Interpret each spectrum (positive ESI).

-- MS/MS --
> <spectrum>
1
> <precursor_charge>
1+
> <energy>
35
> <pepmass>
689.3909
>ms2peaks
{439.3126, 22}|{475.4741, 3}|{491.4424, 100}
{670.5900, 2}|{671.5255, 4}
No confident match or formula. Elutes at 5518 s.

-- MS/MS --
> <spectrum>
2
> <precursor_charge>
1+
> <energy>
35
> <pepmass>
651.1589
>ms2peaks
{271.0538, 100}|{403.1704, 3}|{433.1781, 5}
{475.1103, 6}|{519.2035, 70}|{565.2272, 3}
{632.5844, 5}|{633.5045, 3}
Candidate ion formulas, none certain: C32H33ClNaO11+ 0.13. Elutes at 5530 s.

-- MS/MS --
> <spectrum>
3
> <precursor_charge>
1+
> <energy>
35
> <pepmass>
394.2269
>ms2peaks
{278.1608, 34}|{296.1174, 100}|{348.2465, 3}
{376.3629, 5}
No annotation. Elutes at 5582 s.

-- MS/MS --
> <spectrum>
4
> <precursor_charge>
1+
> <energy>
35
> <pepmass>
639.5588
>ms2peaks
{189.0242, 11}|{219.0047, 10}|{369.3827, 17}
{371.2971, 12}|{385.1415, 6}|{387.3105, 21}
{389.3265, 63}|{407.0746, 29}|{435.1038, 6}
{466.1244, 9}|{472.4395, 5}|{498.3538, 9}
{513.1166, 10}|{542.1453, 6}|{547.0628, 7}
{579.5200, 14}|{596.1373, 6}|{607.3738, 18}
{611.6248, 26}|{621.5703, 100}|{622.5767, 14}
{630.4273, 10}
Ion formula probably C39H75O6+. This scan alone may not settle the call. Much of the strong signal is not assigned to this ion. Elutes at 5596 s.

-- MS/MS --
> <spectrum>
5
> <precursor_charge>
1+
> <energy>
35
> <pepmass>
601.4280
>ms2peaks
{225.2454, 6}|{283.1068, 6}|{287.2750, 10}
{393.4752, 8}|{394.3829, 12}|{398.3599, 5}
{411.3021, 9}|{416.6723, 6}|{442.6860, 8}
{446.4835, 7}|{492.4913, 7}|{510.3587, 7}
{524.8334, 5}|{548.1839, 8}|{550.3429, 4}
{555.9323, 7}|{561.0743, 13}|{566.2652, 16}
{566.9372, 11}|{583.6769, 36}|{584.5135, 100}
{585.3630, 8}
Ion formula probably C40H57O4+. This scan alone may not settle the call. Much of the strong signal is not assigned to this ion. Elutes at 5630 s.

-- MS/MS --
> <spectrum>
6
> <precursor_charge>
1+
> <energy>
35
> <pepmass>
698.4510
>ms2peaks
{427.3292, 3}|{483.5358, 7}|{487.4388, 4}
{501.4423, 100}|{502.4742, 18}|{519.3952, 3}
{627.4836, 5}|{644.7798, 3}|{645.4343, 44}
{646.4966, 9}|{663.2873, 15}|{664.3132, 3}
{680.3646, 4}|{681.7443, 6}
Candidate ion formulas, none certain: C34H70NO9P2+ 0.28. Elutes at 5649 s.

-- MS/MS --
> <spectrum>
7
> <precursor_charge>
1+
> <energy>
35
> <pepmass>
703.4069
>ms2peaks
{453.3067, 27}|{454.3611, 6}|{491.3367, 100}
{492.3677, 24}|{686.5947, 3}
Candidate ion formulas, none certain: C39H59O11+ 0.10. Elutes at 5670 s.

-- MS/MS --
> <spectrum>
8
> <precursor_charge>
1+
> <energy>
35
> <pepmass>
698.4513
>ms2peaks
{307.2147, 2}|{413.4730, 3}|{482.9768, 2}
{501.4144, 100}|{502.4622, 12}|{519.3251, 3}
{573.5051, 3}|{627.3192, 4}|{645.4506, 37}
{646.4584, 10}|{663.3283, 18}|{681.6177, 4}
Candidate ion formulas, none certain: C41H65NO6P+ 0.08. Elutes at 5702 s.

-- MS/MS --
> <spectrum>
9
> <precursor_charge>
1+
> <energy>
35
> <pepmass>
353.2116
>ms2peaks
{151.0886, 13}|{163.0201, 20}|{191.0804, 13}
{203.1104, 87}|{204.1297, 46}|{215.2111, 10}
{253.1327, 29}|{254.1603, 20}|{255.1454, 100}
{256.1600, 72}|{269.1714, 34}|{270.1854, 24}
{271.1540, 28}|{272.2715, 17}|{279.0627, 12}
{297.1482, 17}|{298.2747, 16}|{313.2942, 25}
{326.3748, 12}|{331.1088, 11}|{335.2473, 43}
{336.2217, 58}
Neutral losses: C4H8 to 297.1482. Elutes at 5714 s.

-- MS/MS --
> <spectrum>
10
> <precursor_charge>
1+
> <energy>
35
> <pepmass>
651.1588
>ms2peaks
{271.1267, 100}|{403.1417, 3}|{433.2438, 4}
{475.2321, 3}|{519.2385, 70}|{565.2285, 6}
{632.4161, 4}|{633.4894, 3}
The ion is C29H31O17+. This scan alone may not settle the call. Much of the strong signal is not assigned to this ion. Elutes at 5747 s.

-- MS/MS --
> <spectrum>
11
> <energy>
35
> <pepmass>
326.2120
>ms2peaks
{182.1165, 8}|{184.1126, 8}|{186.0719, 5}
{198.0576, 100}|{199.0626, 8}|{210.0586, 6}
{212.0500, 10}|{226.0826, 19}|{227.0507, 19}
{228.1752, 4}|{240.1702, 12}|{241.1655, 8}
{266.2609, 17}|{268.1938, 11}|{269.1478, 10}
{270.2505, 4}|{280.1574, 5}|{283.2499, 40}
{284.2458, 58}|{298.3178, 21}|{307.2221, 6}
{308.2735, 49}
Ion formula probably C21H28NO2+. This scan alone may not settle the call. Much of the strong signal is not assigned to this ion. Elutes at 5783 s.

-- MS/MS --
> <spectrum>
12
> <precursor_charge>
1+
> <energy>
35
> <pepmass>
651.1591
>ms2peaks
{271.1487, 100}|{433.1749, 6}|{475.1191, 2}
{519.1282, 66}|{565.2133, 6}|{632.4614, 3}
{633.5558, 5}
Candidate ion formulas, none certain: C26H37O15P2+ 0.30. Elutes at 5807 s.

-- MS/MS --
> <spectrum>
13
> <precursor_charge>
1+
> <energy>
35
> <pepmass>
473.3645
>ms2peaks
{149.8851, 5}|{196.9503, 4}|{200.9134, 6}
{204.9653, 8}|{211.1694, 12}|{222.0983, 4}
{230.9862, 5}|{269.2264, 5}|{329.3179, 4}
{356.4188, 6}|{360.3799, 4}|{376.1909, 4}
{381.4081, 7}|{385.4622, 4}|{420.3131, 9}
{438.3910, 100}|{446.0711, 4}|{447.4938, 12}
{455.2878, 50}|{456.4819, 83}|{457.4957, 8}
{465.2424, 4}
Ion formula probably C30H49O4+. This scan alone may not settle the call. Much of the strong signal is not assigned to this ion. Elutes at 5817 s.

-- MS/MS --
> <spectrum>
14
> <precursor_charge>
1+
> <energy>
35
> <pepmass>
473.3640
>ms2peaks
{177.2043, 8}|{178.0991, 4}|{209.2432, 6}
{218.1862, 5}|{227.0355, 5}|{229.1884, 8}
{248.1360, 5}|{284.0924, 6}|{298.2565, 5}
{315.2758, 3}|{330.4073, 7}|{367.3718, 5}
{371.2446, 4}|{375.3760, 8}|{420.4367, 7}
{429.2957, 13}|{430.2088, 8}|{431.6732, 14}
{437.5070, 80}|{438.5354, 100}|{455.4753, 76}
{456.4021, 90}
Ion formula probably C30H49O4+. This scan alone may not settle the call. Much of the strong signal is not assigned to this ion. Elutes at 5820 s.

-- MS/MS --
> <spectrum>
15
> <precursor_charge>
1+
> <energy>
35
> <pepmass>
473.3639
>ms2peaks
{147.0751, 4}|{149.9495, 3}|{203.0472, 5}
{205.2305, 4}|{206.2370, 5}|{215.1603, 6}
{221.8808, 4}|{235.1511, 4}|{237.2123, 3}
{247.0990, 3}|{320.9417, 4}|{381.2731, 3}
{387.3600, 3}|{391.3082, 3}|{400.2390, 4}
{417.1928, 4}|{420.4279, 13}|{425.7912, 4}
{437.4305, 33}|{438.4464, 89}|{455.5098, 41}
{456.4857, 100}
Ion formula probably C30H49O4+. This scan alone may not settle the call. Much of the strong signal is not assigned to this ion. Elutes at 5823 s.

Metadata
Listed for the study as a whole: Petroselinum crispum, blank sample
MS platform: LTQ-FT (Thermo Fisher Scientific)
Sample metadata: tissue: shoot; treatment: cultivation shelf grown; organism: Petroselinum crispum; cultivar: Paramount
Project: LC-MS analysis of parsley
